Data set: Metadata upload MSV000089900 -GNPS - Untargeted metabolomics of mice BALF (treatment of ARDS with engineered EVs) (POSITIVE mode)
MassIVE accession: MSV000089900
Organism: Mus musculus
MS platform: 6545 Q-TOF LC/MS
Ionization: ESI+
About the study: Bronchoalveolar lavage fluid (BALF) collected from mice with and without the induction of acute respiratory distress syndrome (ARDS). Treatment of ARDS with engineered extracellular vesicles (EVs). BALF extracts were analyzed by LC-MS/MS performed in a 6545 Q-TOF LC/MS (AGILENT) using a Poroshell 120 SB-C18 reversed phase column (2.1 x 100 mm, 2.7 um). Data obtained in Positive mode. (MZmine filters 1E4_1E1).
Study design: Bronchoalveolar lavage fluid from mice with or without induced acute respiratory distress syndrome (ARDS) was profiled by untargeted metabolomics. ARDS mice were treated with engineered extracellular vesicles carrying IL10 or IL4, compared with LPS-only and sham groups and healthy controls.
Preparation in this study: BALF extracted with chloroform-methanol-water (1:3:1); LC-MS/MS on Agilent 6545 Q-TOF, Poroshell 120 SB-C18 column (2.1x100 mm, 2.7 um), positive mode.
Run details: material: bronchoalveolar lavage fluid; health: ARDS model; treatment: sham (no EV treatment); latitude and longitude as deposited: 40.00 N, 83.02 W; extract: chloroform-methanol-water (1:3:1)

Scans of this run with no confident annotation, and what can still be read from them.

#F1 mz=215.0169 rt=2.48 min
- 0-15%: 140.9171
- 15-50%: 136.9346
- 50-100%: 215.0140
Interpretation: Likely inorganic or metal-containing ion. This scan alone may not settle the call. Estimated probability 0.78.

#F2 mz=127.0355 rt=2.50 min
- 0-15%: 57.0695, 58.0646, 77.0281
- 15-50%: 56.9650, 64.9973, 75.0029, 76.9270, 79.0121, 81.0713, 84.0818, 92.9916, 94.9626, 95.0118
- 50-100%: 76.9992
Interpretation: Probably not a sample metabolite as such: magnesium adduct ion, MgC3H7N2O2+. This scan alone may not settle the call. Estimated probability 0.69.

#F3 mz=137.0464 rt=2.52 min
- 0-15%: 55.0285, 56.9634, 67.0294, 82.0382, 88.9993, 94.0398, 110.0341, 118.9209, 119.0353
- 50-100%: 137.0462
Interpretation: Losses from the precursor: H2O to 119.0353, HCN to 110.0341. Main product ions: 119.0353 C5H3N4+, 94.0398 C4H4N3+, 67.0294 C3H3N2+, 55.0285 C2H3N2+. Ion C5H5N4O+, likely [M+H]+ of C5H4N4O; structure open.

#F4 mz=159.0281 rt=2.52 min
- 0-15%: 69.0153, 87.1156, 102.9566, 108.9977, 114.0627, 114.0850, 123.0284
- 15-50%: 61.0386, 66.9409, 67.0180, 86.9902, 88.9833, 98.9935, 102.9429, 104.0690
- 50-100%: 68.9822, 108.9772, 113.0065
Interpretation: The ion is C5H4N4NaO+. Another ion of the same compound would help confirm this. Some main peaks are unassigned, so the spectrum may be mixed.

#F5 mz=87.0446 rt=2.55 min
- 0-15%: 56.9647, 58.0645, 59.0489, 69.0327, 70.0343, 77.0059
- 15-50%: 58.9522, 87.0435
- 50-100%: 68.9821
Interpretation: Losses from the precursor: CO to 59.0489. Assigned ions: 69.0327 C4H5O+, 59.0489 C3H7O+. Ion formula probably C4H7O2+. Some main peaks are unassigned, so the spectrum may be mixed.

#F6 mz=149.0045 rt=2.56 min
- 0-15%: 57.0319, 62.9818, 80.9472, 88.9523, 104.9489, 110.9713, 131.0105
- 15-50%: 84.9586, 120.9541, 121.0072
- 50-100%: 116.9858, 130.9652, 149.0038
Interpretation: Likely inorganic or metal-containing ion. Estimated probability 0.80.

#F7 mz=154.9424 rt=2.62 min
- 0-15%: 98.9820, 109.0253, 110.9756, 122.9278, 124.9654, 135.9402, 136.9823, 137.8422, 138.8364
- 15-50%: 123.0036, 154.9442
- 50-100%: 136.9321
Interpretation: Likely inorganic or metal-containing ion. Estimated probability 0.80.

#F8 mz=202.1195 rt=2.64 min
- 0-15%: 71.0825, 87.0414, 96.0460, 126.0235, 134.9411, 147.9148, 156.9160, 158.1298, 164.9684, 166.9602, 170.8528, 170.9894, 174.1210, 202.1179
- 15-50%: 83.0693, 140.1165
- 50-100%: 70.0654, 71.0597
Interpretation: Losses from the precursor: CO2 to 158.1298. Main product ions: 158.1298 C7H16N3O+, 71.0597 C3H7N2+, 70.0654 C4H8N+. [M+H]+ of C8H15N3O3, probably 2-Oxo-5-(3,3-dimethylguanidine-1-yl)pentanoic acid, CN(C)C(N)=NCCCC(=O)C(=O)O. Estimated probability 0.71.
Structure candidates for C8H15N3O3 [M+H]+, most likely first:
  2-Oxo-5-(3,3-dimethylguanidine-1-yl)pentanoic acid, CN(C)C(N)=NCCCC(=O)C(=O)O 71%
  not listed 29%

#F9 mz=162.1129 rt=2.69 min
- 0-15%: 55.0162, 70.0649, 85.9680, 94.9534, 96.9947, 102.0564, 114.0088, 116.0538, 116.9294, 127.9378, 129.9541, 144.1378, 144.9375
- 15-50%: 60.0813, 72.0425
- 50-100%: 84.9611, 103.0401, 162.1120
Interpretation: Losses from the precursor: C3H9N to 103.0401. Fragment formulas: 103.0401 C4H7O3+, 60.0813 C3H10N+. The ion is C7H16NO3+.

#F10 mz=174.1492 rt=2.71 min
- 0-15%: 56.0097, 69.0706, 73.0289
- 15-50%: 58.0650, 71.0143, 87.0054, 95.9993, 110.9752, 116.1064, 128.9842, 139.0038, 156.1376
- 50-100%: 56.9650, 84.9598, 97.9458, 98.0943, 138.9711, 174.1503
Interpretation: Losses from the precursor: H2O to 156.1376. Fragment formulas: 156.1376 C9H18NO+, 116.1064 C6H14NO+, 73.0289 C3H5O2+, 69.0706 C5H9+, 58.0650 C3H8N+. Ion formula probably C9H20NO2+. Some main peaks are unassigned, so the spectrum may be mixed.

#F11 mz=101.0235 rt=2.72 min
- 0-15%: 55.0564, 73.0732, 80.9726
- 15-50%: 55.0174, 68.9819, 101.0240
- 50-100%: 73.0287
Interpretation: Losses from the precursor: CO to 73.0287, CH2O2 to 55.0174. Fragments: 73.0287 C3H5O2+, 55.0174 C3H3O+. The ion is C4H5O3+. Estimated probability 1.00.
Structure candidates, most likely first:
  Succinic acid, O=C(O)CCC(=O)O as [M+H-H2O]+ 30%
  Succinic anhydride, O=C1CCC(=O)O1 as [M+H]+ 6%
  not listed 64%

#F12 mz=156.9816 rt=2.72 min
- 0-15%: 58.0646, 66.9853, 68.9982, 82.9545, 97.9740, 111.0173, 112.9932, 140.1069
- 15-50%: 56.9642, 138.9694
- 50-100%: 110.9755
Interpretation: Likely inorganic or metal-containing ion. Estimated probability 0.80.

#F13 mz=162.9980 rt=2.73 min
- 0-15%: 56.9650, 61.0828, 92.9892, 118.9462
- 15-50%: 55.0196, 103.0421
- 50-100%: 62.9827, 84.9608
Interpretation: Likely inorganic or metal-containing ion. This scan alone may not settle the call. Estimated probability 0.73.

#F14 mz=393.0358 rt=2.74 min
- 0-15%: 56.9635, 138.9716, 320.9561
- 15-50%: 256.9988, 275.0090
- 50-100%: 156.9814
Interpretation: Tentative formulas, best first: C10H19O12P2+, score 0.69; C11H13N4O10S+, score 0.11. Under C10H19O12P2+: fragments: 275.0090 C6H13O8P2+, 256.9988 C6H11O7P2+, 156.9814 C2H7O4P2+. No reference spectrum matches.

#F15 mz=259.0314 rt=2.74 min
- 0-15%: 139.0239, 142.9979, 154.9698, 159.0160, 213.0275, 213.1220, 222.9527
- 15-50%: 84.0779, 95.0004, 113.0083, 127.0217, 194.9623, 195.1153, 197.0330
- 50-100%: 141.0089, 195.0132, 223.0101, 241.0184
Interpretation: Losses from the precursor: 2 H2O to 223.0101. No confident formula. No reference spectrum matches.

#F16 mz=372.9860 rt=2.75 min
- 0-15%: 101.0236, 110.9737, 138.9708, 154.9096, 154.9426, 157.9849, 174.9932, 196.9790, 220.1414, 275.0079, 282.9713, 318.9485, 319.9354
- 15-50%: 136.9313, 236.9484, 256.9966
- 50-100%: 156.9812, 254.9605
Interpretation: Likely inorganic or metal-containing ion. Estimated probability 0.80.

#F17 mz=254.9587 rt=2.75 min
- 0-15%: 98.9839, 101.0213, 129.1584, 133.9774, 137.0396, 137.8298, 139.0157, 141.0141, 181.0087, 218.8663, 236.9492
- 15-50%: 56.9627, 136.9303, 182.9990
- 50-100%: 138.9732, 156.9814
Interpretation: Likely inorganic or metal-containing ion. Estimated probability 0.80.

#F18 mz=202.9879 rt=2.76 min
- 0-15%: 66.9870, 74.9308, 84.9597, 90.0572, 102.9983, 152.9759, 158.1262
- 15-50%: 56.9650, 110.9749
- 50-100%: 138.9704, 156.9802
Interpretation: Likely inorganic or metal-containing ion. Estimated probability 0.80.

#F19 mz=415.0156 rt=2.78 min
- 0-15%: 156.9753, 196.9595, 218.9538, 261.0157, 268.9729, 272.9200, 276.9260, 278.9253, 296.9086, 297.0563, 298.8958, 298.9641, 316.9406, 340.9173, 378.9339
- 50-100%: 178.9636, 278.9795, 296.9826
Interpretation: Likely inorganic or metal-containing ion. Estimated probability 0.80.

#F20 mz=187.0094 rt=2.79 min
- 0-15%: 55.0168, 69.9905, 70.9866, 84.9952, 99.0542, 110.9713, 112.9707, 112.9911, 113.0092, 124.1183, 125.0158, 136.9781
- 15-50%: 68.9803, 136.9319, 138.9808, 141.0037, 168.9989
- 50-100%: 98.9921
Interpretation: Losses from the precursor: H2O to 168.9989, CH2O2 to 141.0037. No confident formula. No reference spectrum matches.

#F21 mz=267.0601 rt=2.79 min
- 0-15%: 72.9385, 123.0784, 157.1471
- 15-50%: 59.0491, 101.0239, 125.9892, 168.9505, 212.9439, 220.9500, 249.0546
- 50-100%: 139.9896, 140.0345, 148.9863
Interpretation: Main product ions: 140.0345 C6H6NO3+, 123.0784 C6H12NaO+, 101.0239 C4H5O3+, 59.0491 C3H7O+. Ion formula probably C9H12N2NaO6+.

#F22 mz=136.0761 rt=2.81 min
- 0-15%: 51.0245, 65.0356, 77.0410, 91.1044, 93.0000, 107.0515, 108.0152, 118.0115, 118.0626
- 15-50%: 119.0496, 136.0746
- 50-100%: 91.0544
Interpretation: Losses from the precursor: NH3 to 119.0496, CH3NO to 91.0544. The ion is C8H10NO+. Likely class: Phenols. This scan alone may not settle the call. Estimated probability 0.98.

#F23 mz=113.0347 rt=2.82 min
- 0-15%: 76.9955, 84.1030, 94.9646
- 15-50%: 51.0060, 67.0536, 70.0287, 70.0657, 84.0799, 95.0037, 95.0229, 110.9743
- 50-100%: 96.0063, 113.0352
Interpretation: Losses from the precursor: H2O to 95.0229, HNCO to 70.0287. Ion C4H5N2O2+, likely [M+H]+ of C4H4N2O2; structure open.

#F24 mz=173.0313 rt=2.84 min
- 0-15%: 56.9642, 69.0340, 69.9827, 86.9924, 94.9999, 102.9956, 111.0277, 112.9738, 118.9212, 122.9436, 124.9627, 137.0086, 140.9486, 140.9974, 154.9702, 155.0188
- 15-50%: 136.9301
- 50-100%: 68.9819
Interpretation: Likely inorganic or metal-containing ion. Estimated probability 0.80.

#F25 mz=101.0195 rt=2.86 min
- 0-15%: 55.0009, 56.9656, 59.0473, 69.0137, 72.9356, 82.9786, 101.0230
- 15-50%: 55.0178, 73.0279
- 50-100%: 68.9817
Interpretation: No confident formula. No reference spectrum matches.
